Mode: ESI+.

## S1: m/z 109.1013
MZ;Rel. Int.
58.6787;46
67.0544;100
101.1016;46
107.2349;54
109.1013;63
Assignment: The ion is C8H13+. A better scan would help confirm this. RT 1.4 min. Energy setting: 35.

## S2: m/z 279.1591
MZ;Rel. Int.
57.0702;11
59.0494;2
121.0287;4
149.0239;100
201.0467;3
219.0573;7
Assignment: [M+H]+ of C16H22O4; probably Dibutyl phthalate, CCCCOC(=O)c1ccccc1C(=O)OCCCC or a near isomer. Likely class: Benzene and substituted derivatives. Estimated probability 0.82. RT 1.3 min. Energy setting: 35.
Peak formulas, by exact mass: 149.0239 C8H5O3+ (C8H18O lost) | 57.0702 C4H9+
Structure candidates for C16H22O4 [M+H]+, most likely first: 82% Dibutyl phthalate, CCCCOC(=O)c1ccccc1C(=O)OCCCC | 6% Diisobutyl phthalate, CC(C)COC(=O)c1ccccc1C(=O)OCC(C)C | 12% none of these

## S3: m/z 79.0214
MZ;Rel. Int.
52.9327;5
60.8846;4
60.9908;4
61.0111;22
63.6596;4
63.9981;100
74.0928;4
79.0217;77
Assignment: [M+H]+ of C2H6OS; probably Dimethyl sulfoxide, C[S+](C)[O-] or a near isomer. Likely class: Sulfoxides. Estimated probability 0.84. RT 1.4 min. Energy setting: 35.
Peak formulas, by exact mass: 79.0217 C2H7OS+ (precursor) | 61.0111 C2H5S+ (H2O lost)
Structure candidates for C2H6OS [M+H]+, most likely first: 39% Dimethyl sulfoxide, C[S+](C)[O-] | 13% 2-Mercaptoethanol, OCCS | 48% none of these

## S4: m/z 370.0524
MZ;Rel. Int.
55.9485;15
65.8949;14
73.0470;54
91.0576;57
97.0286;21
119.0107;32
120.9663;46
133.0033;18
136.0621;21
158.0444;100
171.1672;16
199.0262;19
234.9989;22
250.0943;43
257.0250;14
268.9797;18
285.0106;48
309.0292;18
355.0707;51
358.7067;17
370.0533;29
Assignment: [M+Na]+ of C10H14N5O7P; best candidate, uncertain: adenosine 5'-monophosphate, Nc1ncnc2c1ncn2C1OC(COP(=O)(O)O)C(O)C1O. RT 1.3 min. Energy setting: 35.

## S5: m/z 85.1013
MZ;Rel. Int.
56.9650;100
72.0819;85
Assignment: Tentative composition C6H13+. A better scan would help confirm this. Much of the strong signal is not assigned to this ion. The spectrum may be mixed. RT 1.3 min. Energy setting: 35.

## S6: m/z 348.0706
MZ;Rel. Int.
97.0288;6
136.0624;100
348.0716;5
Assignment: Tentatively adenosine 5'-monophosphate, Nc1ncnc2c1ncn2C1OC(COP(=O)(O)O)C(O)C1O or a related isomer (C10H14N5O7P, [M+H]+). A better scan would help confirm this. Estimated probability 0.59. RT 1.3 min. Energy setting: 35.
Peak formulas, by exact mass: 348.0716 C10H15N5O7P+ (precursor) | 136.0624 C5H6N5+ | 97.0288 C5H5O2+
Structure candidates for C10H14N5O7P [M+H]+, most likely first: 37% adenosine 5'-monophosphate, Nc1ncnc2c1ncn2C1OC(COP(=O)(O)O)C(O)C1O | 14% 2'-Adenylic acid, Nc1ncnc2c1ncn2C1OC(CO)C(O)C1OP(=O)(O)O | 4% 7-(5-O-phosphono-ribofuranosyl)-7H-purin-2-amine, N=c1nc2ncn(C3OC(COP(=O)(O)O)C(O)C3O)c2c[nH]1 | 4% 3'-AMP, Nc1ncnc2c1ncn2C1OC(CO)C(OP(=O)(O)O)C1O | 3% Alpha-adenosine monophosphate, Nc1ncnc2ncn(C3OC(COP(=O)(O)O)C(O)C3O)c12 | 38% none of these

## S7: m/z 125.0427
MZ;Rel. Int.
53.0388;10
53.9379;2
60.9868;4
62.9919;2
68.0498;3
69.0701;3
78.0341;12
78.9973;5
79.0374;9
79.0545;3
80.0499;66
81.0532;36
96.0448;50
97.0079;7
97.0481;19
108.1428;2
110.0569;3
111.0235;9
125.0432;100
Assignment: [M+H]+ of C6H5NO2, probably nicotinic acid, O=C(O)c1cccnc1. Likely class: Pyridines and derivatives. The selected precursor is its M+1 isotope peak. Estimated probability 0.70. RT 1.4 min. Energy setting: 35.

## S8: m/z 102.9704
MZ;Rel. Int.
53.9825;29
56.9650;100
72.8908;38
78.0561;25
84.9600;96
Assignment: Likely inorganic or metal-containing ion. Estimated probability 0.65. RT 1.3 min. Energy setting: 35.

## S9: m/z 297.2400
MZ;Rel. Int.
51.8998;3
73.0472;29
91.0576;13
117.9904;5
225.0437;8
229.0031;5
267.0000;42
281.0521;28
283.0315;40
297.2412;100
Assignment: The ion is C16H34NaO3+. Another ion of the same compound would help confirm this. Much of the strong signal is not assigned to this ion. The spectrum may be mixed. RT 1.4 min. Energy setting: 35.

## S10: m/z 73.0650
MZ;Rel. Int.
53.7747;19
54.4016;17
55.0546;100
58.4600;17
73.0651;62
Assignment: The ion is C4H9O+. A better scan would help confirm this. Estimated probability 0.98. RT 1.4 min. Energy setting: 35.
Peak formulas, by exact mass: 73.0651 C4H9O+ (precursor) | 55.0546 C4H7+ (H2O lost)
Structure candidates for C4H8O [M+H]+, most likely first: 13% 2-methylpropanal, CC(C)C=O | 7% Butanone, CCC(C)=O | 3% Butanal, CCCC=O | 77% none of these

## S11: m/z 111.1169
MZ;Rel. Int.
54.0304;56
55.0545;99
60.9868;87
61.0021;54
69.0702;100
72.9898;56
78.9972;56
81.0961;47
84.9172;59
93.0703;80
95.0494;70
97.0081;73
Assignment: The ion is C8H15+. Much of the strong signal is not assigned to this ion. RT 1.4 min. Energy setting: 35.

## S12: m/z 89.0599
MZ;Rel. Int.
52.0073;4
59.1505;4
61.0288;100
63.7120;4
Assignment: The ion is C4H9O2+. Estimated probability 1.00. RT 1.4 min. Energy setting: 35.
Peak formulas, by exact mass: 61.0288 C2H5O2+ (C2H4 lost)

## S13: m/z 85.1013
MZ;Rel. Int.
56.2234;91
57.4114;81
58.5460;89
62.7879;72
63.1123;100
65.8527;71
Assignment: Tentative composition C6H13+. A better scan would help confirm this. Much of the strong signal is not assigned to this ion. The spectrum may be mixed. RT 1.4 min. Energy setting: 35.

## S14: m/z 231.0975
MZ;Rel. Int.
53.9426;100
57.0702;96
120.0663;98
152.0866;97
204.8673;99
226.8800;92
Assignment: Tentative composition C9H15N2O5+. A better scan would help confirm this. Much of the strong signal is not assigned to this ion. RT 1.4 min. Energy setting: 35.

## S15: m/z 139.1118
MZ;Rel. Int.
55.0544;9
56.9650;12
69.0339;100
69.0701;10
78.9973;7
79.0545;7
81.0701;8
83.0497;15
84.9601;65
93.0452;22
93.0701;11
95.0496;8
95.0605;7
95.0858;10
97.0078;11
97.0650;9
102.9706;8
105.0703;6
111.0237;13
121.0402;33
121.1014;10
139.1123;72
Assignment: Likely formula C9H14O ([M+H]+, ion C9H15O+). RT 1.4 min. Energy setting: 35.

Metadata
Species: Vibrio cholerae
Mass spectrometer: Thermo Fusion Orbitrap
Strain: N16961 background
Method: rp pos
Material: bacterial cells
Run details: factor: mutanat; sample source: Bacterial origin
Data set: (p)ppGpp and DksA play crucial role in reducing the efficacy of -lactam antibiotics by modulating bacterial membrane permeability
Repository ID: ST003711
